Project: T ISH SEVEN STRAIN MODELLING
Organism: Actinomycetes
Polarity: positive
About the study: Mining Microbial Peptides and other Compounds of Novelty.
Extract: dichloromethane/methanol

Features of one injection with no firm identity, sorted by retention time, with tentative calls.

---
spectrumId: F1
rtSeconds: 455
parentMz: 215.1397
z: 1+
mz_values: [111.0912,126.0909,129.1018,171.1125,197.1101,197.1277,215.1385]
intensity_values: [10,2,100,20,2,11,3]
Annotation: Likely formula C10H18N2O3 ([M+H]+, ion C10H19N2O3+).
Peak assignments: 111.0912 C6H11N2+ (C4H8O3 lost); 129.1018 C6H13N2O+ (C4H6O2 lost); 171.1125 C8H15N2O2+ (C2H4O lost); 197.1277 C10H17N2O2+ (H2O lost); 215.1385 C10H19N2O3+ precursor

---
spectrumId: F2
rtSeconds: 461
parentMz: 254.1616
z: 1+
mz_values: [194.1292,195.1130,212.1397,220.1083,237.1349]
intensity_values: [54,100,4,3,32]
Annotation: [M+H]+ of C11H19N5O2; a weak lead is Verpacamide A, NC(N)=NCCCC1NC(=O)C2CCCN2C1=O or something close to it. Likely class: Carboxylic acids and derivatives.
Peak assignments: 194.1292 C10H16N3O+ (CH4N2O lost); 195.1130 C10H15N2O2+ (CH5N3 lost); 237.1349 C11H17N4O2+ (NH3 lost)
Ranked candidates for C11H19N5O2 [M+H]+: 59% Verpacamide A, NC(N)=NCCCC1NC(=O)C2CCCN2C1=O; 41% none of these

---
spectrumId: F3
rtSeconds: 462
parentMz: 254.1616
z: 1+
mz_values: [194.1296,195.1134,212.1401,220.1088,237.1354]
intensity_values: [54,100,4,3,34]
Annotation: [M+H]+ of C11H19N5O2; a weak lead is Verpacamide A, NC(N)=NCCCC1NC(=O)C2CCCN2C1=O or something close to it.
Peak assignments: 194.1296 C10H16N3O+ (CH4N2O lost); 195.1134 C10H15N2O2+ (CH5N3 lost); 237.1354 C11H17N4O2+ (NH3 lost)
Ranked candidates for C11H19N5O2 [M+H]+: 59% Verpacamide A, NC(N)=NCCCC1NC(=O)C2CCCN2C1=O; 41% none of these

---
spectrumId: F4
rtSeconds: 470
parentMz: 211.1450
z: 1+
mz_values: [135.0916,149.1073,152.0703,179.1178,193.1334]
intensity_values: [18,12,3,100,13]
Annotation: Best ion formula, uncertain: C11H19N2O2+.
Peak assignments: 135.0916 C8H11N2+ (C3H8O2 lost); 149.1073 C9H13N2+ (C2H6O2 lost); 179.1178 C10H15N2O+ (CH4O lost); 193.1334 C11H17N2O+ (H2O lost)

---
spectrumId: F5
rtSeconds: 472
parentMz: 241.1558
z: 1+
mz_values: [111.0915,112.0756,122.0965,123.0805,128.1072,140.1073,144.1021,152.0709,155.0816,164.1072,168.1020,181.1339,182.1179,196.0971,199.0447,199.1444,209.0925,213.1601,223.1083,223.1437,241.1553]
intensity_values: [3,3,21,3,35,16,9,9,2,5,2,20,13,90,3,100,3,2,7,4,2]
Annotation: Best ion formula, uncertain: C12H21N2O3+.
Peak assignments: 122.0965 C8H12N+ (C4H9NO3 lost); 128.1072 C7H14NO+ (C5H7NO2 lost); 144.1021 C7H14NO2+ (C5H7NO lost); 152.0709 C8H10NO2+ (C4H11NO lost); 164.1072 C10H14NO+ (C2H7NO2 lost); 181.1339 C10H17N2O+ (C2H4O2 lost); 196.0971 C10H14NO3+ (C2H7N lost); 199.1444 C10H19N2O2+ (C2H2O lost); 223.1437 C12H19N2O2+ (H2O lost); 241.1553 C12H21N2O3+ precursor

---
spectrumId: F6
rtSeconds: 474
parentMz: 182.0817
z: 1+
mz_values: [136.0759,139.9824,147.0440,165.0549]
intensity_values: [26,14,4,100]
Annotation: Tentatively Tyrosine, NC(Cc1ccc(O)cc1)C(=O)O (C9H11NO3, [M+H]+).
Peak assignments: 136.0759 C8H10NO+ (CH2O2 lost); 165.0549 C9H9O3+ (NH3 lost)
Ranked candidates for C9H11NO3 [M+H]+: 52% Tyrosine, NC(Cc1ccc(O)cc1)C(=O)O; 3% 2-[(2-hydroxyphenyl)methylamino]acetic acid, O=C(O)CNCc1ccccc1O; 45% none of these

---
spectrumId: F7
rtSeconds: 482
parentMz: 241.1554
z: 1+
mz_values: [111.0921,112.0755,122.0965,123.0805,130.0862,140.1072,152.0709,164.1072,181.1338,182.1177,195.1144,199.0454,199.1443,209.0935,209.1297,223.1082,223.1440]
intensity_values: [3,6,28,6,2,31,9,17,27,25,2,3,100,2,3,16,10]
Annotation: Likely formula C12H20N2O3 ([M+H]+, ion C12H21N2O3+).
Peak assignments: 112.0755 C6H10NO+ (C6H11NO2 lost); 122.0965 C8H12N+ (C4H9NO3 lost); 123.0805 C8H11O+ (C4H10N2O2 lost); 152.0709 C8H10NO2+ (C4H11NO lost); 164.1072 C10H14NO+ (C2H7NO2 lost); 181.1338 C10H17N2O+ (C2H4O2 lost); 199.1443 C10H19N2O2+ (C2H2O lost); 223.1440 C12H19N2O2+ (H2O lost)

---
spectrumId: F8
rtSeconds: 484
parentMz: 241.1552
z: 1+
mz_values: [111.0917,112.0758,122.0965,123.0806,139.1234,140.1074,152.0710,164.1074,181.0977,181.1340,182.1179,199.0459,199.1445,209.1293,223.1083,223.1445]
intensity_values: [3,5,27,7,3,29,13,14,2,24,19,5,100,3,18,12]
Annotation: Likely formula C12H20N2O3 ([M+H]+, ion C12H21N2O3+).
Peak assignments: 112.0758 C6H10NO+ (C6H11NO2 lost); 122.0965 C8H12N+ (C4H9NO3 lost); 123.0806 C8H11O+ (C4H10N2O2 lost); 152.0710 C8H10NO2+ (C4H11NO lost); 164.1074 C10H14NO+ (C2H7NO2 lost); 181.1340 C10H17N2O+ (C2H4O2 lost); 199.1445 C10H19N2O2+ (C2H2O lost); 223.1445 C12H19N2O2+ (H2O lost)

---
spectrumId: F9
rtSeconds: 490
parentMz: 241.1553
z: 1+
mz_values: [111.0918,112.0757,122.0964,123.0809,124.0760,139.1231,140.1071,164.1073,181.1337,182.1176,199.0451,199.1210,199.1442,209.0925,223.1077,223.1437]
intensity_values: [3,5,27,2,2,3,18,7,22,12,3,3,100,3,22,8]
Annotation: Likely formula C12H20N2O3 ([M+H]+, ion C12H21N2O3+).
Peak assignments: 112.0757 C6H10NO+ (C6H11NO2 lost); 122.0964 C8H12N+ (C4H9NO3 lost); 164.1073 C10H14NO+ (C2H7NO2 lost); 181.1337 C10H17N2O+ (C2H4O2 lost); 199.1442 C10H19N2O2+ (C2H2O lost); 223.1437 C12H19N2O2+ (H2O lost)

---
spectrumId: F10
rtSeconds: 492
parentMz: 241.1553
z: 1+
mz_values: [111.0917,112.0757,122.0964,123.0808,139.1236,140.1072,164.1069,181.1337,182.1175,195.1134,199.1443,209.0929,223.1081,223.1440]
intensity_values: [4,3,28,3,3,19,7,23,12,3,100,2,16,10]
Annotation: Likely formula C12H20N2O3 ([M+H]+, ion C12H21N2O3+).
Peak assignments: 122.0964 C8H12N+ (C4H9NO3 lost); 164.1069 C10H14NO+ (C2H7NO2 lost); 181.1337 C10H17N2O+ (C2H4O2 lost); 199.1443 C10H19N2O2+ (C2H2O lost); 223.1440 C12H19N2O2+ (H2O lost)

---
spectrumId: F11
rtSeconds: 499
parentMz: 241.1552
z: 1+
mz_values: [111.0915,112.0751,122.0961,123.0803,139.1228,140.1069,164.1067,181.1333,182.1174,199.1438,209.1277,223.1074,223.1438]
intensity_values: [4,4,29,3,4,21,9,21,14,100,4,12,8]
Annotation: Likely formula C12H20N2O3 ([M+H]+, ion C12H21N2O3+).
Peak assignments: 122.0961 C8H12N+ (C4H9NO3 lost); 164.1067 C10H14NO+ (C2H7NO2 lost); 181.1333 C10H17N2O+ (C2H4O2 lost); 199.1438 C10H19N2O2+ (C2H2O lost); 223.1438 C12H19N2O2+ (H2O lost)

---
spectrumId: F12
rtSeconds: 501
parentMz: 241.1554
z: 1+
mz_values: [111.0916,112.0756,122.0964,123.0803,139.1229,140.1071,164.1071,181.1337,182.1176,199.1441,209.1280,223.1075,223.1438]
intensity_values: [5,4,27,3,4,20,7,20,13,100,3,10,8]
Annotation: Likely formula C12H20N2O3 ([M+H]+, ion C12H21N2O3+).
Peak assignments: 111.0916 C6H11N2+ (C6H10O3 lost); 112.0756 C6H10NO+ (C6H11NO2 lost); 122.0964 C8H12N+ (C4H9NO3 lost); 164.1071 C10H14NO+ (C2H7NO2 lost); 181.1337 C10H17N2O+ (C2H4O2 lost); 199.1441 C10H19N2O2+ (C2H2O lost); 223.1438 C12H19N2O2+ (H2O lost)

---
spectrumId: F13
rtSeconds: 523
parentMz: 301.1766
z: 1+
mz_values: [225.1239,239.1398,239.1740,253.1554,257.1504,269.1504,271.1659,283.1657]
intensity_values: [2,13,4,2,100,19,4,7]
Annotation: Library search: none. Formula candidates: C14H25N2O5+ (96% of fragment height); C17H26NaO3+ (86% of fragment height). Top candidate: [M+H]+ of C14H24N2O5. Under C14H25N2O5+: peaks explained: 283.1657 C14H23N2O4+, 269.1504 C13H21N2O4+, 257.1504 C12H21N2O4+, 239.1398 C12H19N2O3+. Precursor loses CH4O to 269.1504.

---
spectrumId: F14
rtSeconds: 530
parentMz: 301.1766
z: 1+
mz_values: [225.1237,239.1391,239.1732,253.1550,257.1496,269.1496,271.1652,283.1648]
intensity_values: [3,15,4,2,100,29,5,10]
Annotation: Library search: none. Formula candidates: C14H25N2O5+ (93% of fragment height); C17H26NaO3+ (84% of fragment height). Top candidate: [M+H]+ of C14H24N2O5. Under C14H25N2O5+: fragments: 283.1648 C14H23N2O4+, 271.1652 C13H23N2O4+, 269.1496 C13H21N2O4+, 257.1496 C12H21N2O4+, 239.1732 C13H23N2O2+, 239.1391 C12H19N2O3+. Precursor loses CH4O to 269.1496.

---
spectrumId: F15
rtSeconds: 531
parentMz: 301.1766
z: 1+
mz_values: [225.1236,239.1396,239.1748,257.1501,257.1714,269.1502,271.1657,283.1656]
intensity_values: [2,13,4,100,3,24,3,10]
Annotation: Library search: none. Formula candidates: C14H25N2O5+ (94% of fragment height); C17H26NaO3+ (94% of fragment height). Top candidate: [M+H]+ of C14H24N2O5. Under C14H25N2O5+: main product ions: 283.1656 C14H23N2O4+, 269.1502 C13H21N2O4+, 257.1501 C12H21N2O4+, 239.1396 C12H19N2O3+. Precursor loses CH4O to 269.1502.

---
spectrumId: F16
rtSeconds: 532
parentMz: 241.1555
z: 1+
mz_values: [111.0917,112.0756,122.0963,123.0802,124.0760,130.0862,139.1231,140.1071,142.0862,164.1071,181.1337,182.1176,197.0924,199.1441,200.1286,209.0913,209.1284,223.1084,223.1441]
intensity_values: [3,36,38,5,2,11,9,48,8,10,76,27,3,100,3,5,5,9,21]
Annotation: Likely formula C12H20N2O3 ([M+H]+, ion C12H21N2O3+).
Peak assignments: 112.0756 C6H10NO+ (C6H11NO2 lost); 122.0963 C8H12N+ (C4H9NO3 lost); 123.0802 C8H11O+ (C4H10N2O2 lost); 130.0862 C6H12NO2+ (C6H9NO lost); 139.1231 C8H15N2+ (C4H6O3 lost); 142.0862 C7H12NO2+ (C5H9NO lost); 164.1071 C10H14NO+ (C2H7NO2 lost); 181.1337 C10H17N2O+ (C2H4O2 lost); 199.1441 C10H19N2O2+ (C2H2O lost); 209.1284 C11H17N2O2+ (CH4O lost); 223.1441 C12H19N2O2+ (H2O lost)

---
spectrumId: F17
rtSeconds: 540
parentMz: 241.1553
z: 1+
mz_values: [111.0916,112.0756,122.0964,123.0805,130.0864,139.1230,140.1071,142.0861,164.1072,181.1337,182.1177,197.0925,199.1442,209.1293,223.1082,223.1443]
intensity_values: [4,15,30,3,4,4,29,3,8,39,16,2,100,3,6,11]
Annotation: Likely formula C12H20N2O3 ([M+H]+, ion C12H21N2O3+).
Peak assignments: 112.0756 C6H10NO+ (C6H11NO2 lost); 122.0964 C8H12N+ (C4H9NO3 lost); 139.1230 C8H15N2+ (C4H6O3 lost); 164.1072 C10H14NO+ (C2H7NO2 lost); 181.1337 C10H17N2O+ (C2H4O2 lost); 199.1442 C10H19N2O2+ (C2H2O lost); 223.1443 C12H19N2O2+ (H2O lost)

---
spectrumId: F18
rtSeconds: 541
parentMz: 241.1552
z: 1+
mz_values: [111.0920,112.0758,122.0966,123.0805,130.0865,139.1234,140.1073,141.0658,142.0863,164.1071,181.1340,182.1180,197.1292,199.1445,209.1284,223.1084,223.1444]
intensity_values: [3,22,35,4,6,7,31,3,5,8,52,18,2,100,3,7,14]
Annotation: Likely formula C12H20N2O3 ([M+H]+, ion C12H21N2O3+).
Peak assignments: 112.0758 C6H10NO+ (C6H11NO2 lost); 122.0966 C8H12N+ (C4H9NO3 lost); 123.0805 C8H11O+ (C4H10N2O2 lost); 130.0865 C6H12NO2+ (C6H9NO lost); 139.1234 C8H15N2+ (C4H6O3 lost); 142.0863 C7H12NO2+ (C5H9NO lost); 164.1071 C10H14NO+ (C2H7NO2 lost); 181.1340 C10H17N2O+ (C2H4O2 lost); 199.1445 C10H19N2O2+ (C2H2O lost); 223.1444 C12H19N2O2+ (H2O lost)

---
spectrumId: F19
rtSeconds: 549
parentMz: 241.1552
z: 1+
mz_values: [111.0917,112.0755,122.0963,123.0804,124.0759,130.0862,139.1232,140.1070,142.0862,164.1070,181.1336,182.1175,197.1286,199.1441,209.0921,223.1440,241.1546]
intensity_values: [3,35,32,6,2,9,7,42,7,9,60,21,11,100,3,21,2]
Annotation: Likely formula C12H20N2O3 ([M+H]+, ion C12H21N2O3+).
Peak assignments: 112.0755 C6H10NO+ (C6H11NO2 lost); 122.0963 C8H12N+ (C4H9NO3 lost); 123.0804 C8H11O+ (C4H10N2O2 lost); 130.0862 C6H12NO2+ (C6H9NO lost); 139.1232 C8H15N2+ (C4H6O3 lost); 142.0862 C7H12NO2+ (C5H9NO lost); 164.1070 C10H14NO+ (C2H7NO2 lost); 181.1336 C10H17N2O+ (C2H4O2 lost); 197.1286 C10H17N2O2+ (C2H4O lost); 199.1441 C10H19N2O2+ (C2H2O lost); 223.1440 C12H19N2O2+ (H2O lost); 241.1546 C12H21N2O3+ precursor

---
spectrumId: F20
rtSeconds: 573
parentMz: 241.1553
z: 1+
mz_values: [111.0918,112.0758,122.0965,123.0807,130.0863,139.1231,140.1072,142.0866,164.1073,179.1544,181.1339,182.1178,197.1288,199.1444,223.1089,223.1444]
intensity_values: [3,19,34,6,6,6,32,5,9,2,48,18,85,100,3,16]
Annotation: Likely formula C12H20N2O3 ([M+H]+, ion C12H21N2O3+).
Peak assignments: 112.0758 C6H10NO+ (C6H11NO2 lost); 122.0965 C8H12N+ (C4H9NO3 lost); 123.0807 C8H11O+ (C4H10N2O2 lost); 130.0863 C6H12NO2+ (C6H9NO lost); 139.1231 C8H15N2+ (C4H6O3 lost); 142.0866 C7H12NO2+ (C5H9NO lost); 164.1073 C10H14NO+ (C2H7NO2 lost); 181.1339 C10H17N2O+ (C2H4O2 lost); 197.1288 C10H17N2O2+ (C2H4O lost); 199.1444 C10H19N2O2+ (C2H2O lost); 223.1444 C12H19N2O2+ (H2O lost)

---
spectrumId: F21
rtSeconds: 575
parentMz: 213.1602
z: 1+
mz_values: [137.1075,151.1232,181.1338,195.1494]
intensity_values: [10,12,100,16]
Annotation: Likely formula C11H20N2O2 ([M+H]+, ion C11H21N2O2+).
Peak assignments: 137.1075 C8H13N2+ (C3H8O2 lost); 151.1232 C9H15N2+ (C2H6O2 lost); 181.1338 C10H17N2O+ (CH4O lost); 195.1494 C11H19N2O+ (H2O lost)

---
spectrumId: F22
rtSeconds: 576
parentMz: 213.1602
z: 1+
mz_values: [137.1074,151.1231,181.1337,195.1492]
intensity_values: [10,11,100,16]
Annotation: Likely formula C11H20N2O2 ([M+H]+, ion C11H21N2O2+).
Peak assignments: 137.1074 C8H13N2+ (C3H8O2 lost); 151.1231 C9H15N2+ (C2H6O2 lost); 181.1337 C10H17N2O+ (CH4O lost); 195.1492 C11H19N2O+ (H2O lost)
